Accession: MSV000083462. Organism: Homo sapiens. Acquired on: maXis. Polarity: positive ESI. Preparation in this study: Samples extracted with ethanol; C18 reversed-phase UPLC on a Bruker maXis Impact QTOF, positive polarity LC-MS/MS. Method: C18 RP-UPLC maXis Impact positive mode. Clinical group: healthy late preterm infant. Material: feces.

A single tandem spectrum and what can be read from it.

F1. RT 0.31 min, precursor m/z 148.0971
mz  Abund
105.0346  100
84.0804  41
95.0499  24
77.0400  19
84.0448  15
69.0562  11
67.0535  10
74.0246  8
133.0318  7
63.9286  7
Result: Ion formula C6H14NO3+; adduct and structure open. Class: Carboxylic acids and derivatives.
Peak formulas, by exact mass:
67.0535 C5H7+
74.0246 C2H4NO2+
77.0400 C6H5+
84.0448 C4H6NO+
84.0804 C5H10N+
95.0499 C6H7O+
